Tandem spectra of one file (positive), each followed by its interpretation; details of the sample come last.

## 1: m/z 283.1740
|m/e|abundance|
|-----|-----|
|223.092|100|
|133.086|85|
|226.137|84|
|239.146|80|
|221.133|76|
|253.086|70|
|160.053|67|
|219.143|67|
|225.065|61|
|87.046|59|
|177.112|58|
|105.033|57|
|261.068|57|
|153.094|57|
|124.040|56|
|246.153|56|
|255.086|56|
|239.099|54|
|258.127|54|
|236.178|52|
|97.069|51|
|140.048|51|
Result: The ion is C12H27O7+. This scan alone may not settle the call. Some main peaks are unassigned, so the spectrum may be mixed. Elutes at 138 s.

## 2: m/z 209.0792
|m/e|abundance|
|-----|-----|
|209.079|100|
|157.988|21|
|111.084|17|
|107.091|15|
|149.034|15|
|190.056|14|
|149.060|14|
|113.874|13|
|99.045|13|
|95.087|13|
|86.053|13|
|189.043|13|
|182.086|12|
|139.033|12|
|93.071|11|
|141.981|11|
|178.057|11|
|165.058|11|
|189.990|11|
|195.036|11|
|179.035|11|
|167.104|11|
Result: Best ion formula, uncertain: C9H14NaO4+. This scan alone may not settle the call. Elutes at 140 s.

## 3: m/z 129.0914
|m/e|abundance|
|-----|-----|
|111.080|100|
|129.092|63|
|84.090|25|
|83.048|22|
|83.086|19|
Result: C7H13O2+; most likely C7H12O2 as [M+H]+. No structure assigned. Class: Lactones. This scan alone may not settle the call. (p = 0.81). Elutes at 140 s.
Structure candidates for C7H12O2 [M+H]+, most likely first: 5-propyloxolan-2-one, CCCC1CCC(=O)O1: 0.13; CC1CCC(=O)OC1C: 0.05; 3-Methyl-2-hexenoic acid, CCCC(C)=CC(=O)O: 0.03; not listed: 0.79
Annotated peaks: 83.048 = C5H7O+ (loss of C2H6O); 83.086 = C6H11+ (loss of CH2O2); 111.080 = C7H11O+ (loss of H2O); 129.092 = C7H13O2+ (precursor)

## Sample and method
Organism or sample type: Homo sapiens
Instrument: maXis (Bruker Daltonics maXis series)
Preparation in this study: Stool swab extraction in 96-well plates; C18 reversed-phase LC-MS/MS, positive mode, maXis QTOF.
Material: human stool
Study: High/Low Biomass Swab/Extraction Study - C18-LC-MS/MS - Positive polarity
Keywords: HighBiomass, LowBiomass
